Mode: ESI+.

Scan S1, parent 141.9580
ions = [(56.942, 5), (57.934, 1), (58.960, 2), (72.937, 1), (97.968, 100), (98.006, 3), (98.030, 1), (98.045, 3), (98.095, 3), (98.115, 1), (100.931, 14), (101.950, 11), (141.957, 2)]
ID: Likely inorganic or metal-containing ion. It comes off at 21 s.

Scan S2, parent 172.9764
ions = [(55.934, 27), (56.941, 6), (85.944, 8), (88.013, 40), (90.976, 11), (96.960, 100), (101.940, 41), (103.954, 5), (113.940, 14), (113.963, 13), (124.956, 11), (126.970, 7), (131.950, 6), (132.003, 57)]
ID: Likely inorganic or metal-containing ion. It comes off at 14 s.

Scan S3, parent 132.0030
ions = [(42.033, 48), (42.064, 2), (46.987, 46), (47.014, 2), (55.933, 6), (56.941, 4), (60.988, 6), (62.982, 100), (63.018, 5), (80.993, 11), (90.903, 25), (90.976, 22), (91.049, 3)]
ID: Likely inorganic or metal-containing ion. It comes off at 19 s.

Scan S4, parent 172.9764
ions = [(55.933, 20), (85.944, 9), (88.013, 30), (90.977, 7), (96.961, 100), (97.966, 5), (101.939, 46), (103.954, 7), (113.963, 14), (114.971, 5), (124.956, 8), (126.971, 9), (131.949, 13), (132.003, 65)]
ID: Likely inorganic or metal-containing ion. It comes off at 16 s.

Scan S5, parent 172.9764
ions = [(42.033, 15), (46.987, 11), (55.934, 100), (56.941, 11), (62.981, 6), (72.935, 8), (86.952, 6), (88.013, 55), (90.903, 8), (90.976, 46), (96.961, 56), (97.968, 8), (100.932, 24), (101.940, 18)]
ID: Likely inorganic or metal-containing ion. It comes off at 17 s.

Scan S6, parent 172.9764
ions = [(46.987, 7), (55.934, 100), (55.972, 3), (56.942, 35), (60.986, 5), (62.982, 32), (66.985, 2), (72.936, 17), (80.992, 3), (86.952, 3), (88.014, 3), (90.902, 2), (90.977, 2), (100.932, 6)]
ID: Likely inorganic or metal-containing ion. It comes off at 22 s.

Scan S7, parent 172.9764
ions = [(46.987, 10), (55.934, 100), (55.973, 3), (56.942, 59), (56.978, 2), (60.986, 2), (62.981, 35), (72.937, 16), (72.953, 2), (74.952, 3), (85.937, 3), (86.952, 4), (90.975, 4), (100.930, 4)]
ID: Likely inorganic or metal-containing ion. It comes off at 20 s.

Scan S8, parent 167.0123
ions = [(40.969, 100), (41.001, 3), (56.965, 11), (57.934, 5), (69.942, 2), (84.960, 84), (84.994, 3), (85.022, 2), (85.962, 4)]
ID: Likely inorganic or metal-containing ion. It comes off at 17 s.

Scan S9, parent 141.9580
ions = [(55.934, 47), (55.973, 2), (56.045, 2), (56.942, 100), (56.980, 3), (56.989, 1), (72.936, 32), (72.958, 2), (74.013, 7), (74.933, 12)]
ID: Likely inorganic or metal-containing ion. It comes off at 13 s.

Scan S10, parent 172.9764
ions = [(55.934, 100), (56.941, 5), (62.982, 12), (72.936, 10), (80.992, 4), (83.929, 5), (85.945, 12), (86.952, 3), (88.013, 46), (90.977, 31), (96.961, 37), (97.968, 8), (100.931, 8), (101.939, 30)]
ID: Likely inorganic or metal-containing ion. It comes off at 23 s.

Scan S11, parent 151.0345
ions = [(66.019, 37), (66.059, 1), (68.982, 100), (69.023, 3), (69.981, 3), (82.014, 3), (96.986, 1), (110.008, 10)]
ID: Best ion formula, uncertain: C3H7N2O5+. Another ion of the same compound would help confirm this. Much of the strong signal is not assigned to this ion. It comes off at 26 s.

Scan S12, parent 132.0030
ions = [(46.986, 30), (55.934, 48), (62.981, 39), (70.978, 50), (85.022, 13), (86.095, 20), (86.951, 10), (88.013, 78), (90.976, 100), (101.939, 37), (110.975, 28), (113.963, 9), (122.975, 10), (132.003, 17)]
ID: Probably not a sample metabolite as such: salt cluster ion, C3H4NO2Na2+. A better scan would help confirm this. It comes off at 24 s.

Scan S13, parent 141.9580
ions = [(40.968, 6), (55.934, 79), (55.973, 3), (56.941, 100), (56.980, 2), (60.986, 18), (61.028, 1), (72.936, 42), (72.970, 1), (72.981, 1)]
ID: Likely inorganic or metal-containing ion. It comes off at 22 s.

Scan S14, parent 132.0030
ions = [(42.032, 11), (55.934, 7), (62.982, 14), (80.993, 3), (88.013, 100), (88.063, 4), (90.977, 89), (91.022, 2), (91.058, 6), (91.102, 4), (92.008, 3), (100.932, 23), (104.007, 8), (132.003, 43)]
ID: Likely inorganic or metal-containing ion. A better scan would help confirm this. It comes off at 19 s.

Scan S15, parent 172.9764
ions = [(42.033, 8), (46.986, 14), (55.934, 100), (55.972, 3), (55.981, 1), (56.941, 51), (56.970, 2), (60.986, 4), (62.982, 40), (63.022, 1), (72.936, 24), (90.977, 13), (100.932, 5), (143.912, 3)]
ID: Likely inorganic or metal-containing ion. It comes off at 18 s.

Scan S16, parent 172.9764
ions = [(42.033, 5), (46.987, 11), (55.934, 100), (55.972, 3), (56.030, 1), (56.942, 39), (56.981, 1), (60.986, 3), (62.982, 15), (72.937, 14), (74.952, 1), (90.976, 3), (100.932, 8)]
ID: Likely inorganic or metal-containing ion. It comes off at 14 s.

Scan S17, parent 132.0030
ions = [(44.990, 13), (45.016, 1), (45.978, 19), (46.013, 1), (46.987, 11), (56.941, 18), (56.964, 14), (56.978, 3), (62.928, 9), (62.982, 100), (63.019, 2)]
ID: Likely inorganic or metal-containing ion. It comes off at 21 s.

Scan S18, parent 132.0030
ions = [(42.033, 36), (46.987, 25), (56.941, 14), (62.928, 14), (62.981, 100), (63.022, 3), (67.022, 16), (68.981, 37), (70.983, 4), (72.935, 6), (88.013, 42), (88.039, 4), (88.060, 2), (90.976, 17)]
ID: Likely inorganic or metal-containing ion. It comes off at 25 s.

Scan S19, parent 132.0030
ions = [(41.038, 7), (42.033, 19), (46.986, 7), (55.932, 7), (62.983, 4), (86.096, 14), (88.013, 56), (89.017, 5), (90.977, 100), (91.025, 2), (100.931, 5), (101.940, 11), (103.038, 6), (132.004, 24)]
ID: Probably not a sample metabolite as such: salt cluster ion, C3H4NO2Na2+. A better scan would help confirm this. It comes off at 15 s.

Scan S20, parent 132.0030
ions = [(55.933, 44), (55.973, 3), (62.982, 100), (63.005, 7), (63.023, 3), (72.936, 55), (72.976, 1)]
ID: Likely inorganic or metal-containing ion. A better scan would help confirm this. It comes off at 25 s.

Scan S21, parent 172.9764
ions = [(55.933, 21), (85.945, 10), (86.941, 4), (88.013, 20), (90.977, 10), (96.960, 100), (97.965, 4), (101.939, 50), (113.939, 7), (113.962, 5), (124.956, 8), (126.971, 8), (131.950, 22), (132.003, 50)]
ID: Likely inorganic or metal-containing ion. It comes off at 20 s.

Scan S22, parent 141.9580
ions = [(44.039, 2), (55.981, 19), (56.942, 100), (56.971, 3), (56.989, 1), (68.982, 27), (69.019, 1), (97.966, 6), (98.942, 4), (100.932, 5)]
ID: Likely inorganic or metal-containing ion. It comes off at 25 s.

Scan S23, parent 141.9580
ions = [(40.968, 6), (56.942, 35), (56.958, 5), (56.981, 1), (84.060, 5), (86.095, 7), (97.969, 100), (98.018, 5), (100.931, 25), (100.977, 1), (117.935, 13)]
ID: Likely inorganic or metal-containing ion. It comes off at 19 s.

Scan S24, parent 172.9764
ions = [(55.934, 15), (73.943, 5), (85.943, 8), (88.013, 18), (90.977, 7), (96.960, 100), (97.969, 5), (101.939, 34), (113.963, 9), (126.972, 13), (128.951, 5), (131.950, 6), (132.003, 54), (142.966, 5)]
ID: Likely inorganic or metal-containing ion. It comes off at 23 s.

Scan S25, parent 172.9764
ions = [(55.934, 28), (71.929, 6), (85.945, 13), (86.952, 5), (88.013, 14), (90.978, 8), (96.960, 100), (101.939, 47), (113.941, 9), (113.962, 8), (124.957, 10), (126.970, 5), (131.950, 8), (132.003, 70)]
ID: Likely inorganic or metal-containing ion. It comes off at 22 s.

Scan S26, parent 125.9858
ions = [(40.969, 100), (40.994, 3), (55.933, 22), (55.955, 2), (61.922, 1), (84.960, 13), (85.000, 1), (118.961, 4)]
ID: Likely inorganic or metal-containing ion. It comes off at 16 s.

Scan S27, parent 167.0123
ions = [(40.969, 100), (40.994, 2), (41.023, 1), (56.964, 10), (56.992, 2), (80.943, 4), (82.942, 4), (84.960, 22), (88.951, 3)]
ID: Likely inorganic or metal-containing ion. It comes off at 15 s.

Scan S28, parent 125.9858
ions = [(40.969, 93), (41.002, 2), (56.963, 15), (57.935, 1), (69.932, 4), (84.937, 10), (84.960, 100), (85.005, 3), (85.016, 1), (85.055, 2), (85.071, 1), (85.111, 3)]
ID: Likely inorganic or metal-containing ion. It comes off at 22 s.

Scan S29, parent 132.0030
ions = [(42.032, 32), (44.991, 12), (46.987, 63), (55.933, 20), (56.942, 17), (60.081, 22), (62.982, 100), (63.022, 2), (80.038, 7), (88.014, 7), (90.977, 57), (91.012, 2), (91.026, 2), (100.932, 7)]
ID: Likely inorganic or metal-containing ion. It comes off at 15 s.

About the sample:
Source: Thapsia garganica
Preparation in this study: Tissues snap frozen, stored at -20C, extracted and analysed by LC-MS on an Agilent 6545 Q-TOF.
Project: Thapsia Chemical Defense
Tags: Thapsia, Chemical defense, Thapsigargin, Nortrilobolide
